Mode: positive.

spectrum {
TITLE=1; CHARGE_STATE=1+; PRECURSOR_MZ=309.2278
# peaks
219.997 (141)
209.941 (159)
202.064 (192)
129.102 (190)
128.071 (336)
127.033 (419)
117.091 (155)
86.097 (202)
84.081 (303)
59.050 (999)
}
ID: Low-mass fragments fit 129.102 C6H13N2O+, 128.071 C6H10NO2+, 117.091 C6H13O2+, 86.097 C5H12N+, 84.081 C5H10N+. Often a marker: 86.097 (leucine or isoleucine immonium), 84.081 (lysine or pipecolate immonium); isomers are possible. No formula scored well. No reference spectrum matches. Retention time: 0.9 min.

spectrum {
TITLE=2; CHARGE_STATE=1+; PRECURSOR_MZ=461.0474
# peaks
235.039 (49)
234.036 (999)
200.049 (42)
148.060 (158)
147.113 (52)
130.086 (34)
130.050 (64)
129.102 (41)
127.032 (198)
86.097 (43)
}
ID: Low-mass fragments fit 147.113 C6H15N2O2+, 130.050 C5H8NO3+. No formula scored well. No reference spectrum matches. Retention time: 0.9 min.

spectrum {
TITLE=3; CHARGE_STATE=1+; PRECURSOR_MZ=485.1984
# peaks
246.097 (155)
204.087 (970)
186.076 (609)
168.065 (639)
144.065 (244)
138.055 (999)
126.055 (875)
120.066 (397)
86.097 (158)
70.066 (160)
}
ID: Low-mass fragments fit 144.065 C6H10NO3+, 138.055 C7H8NO2+, 126.055 C6H8NO2+, 120.066 C4H10NO3+, 86.097 C5H12N+, 70.066 C4H8N+. Often a marker: 86.097 (leucine or isoleucine immonium), 70.066 (proline immonium); isomers are possible. No formula scored well. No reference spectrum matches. Retention time: 0.9 min.

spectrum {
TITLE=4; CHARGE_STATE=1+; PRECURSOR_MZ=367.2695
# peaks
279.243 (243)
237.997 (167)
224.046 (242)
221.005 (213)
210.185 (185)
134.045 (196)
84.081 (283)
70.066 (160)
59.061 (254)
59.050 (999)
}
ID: Low-mass fragments fit 84.081 C5H10N+, 70.066 C4H8N+. Often a marker: 84.081 (lysine or pipecolate immonium), 70.066 (proline immonium); isomers are possible. No formula scored well. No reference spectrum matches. Retention time: 1.0 min.

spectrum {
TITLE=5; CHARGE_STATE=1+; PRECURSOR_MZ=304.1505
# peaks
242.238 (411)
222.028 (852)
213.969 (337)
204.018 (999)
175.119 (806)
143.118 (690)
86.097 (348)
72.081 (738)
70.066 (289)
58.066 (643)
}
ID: Tentative composition C12H22N3O6+. A better scan would help confirm this. Retention time: 1.0 min.

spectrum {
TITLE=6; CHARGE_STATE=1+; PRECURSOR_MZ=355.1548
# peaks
298.097 (198) <C11H16N5O3S+>
281.259 (119)
250.093 (999) <C10H12N5O3+>
237.033 (123)
148.060 (130)
136.062 (562) <C5H6N5+ protonated adenine>
129.139 (143) <C7H17N2+>
97.029 (291) <C5H5O2+>
91.058 (114) <C4H11S+>
58.066 (493) <C3H8N+>
}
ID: Likely S-Adenosylmethioninamine, C[S+](CCCN)CC1OC(n2cnc3c(N)ncnc32)C(O)C1O (C14H23N6O3S, [M]+). Likely class: 5'-deoxyribonucleosides. Confidence 0.74. Retention time: 1.0 min.
Ranked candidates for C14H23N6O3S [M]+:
  S-Adenosylmethioninamine, C[S+](CCCN)CC1OC(n2cnc3c(N)ncnc32)C(O)C1O (0.74)
  something else (0.26)

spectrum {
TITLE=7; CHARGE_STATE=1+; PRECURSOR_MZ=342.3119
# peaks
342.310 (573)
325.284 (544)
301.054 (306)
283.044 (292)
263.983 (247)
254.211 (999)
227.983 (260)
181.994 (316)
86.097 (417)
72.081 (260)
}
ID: Low-mass fragments fit 86.097 C5H12N+, 72.081 C4H10N+. Often a marker: 86.097 (leucine or isoleucine immonium); isomers are possible. No formula scored well. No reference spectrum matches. Retention time: 1.0 min.

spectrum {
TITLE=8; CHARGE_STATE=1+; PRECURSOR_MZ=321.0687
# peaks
321.068 (311) <C10H17N4O4S2+ (precursor)>
302.979 (244)
234.036 (377) <C7H12N3O2S2+>
229.981 (186)
228.997 (213) <C7H7N3O2S2+•>
202.064 (375) <C7H12N3O2S+>
200.049 (213) <C7H10N3O2S+>
168.077 (235) <C7H10N3O2+>
127.032 (999) <C5H7N2S+>
118.086 (396) <C5H12NO2+>
}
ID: Tentative composition C10H17N4O4S2+. Confidence 0.67. Retention time: 1.0 min.
Ranked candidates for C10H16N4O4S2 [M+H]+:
  NC(CSSCC(NCc1cnc[nH]1)C(=O)O)C(=O)O (in silico) (0.11)
  something else (0.89)

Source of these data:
Species: Bathymodiolus gladius
MS platform: Q Exactive
Preparation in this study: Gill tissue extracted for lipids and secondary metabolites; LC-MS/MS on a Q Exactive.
Run details: material: gill tissue
Dataset: Bathymodiolus comp
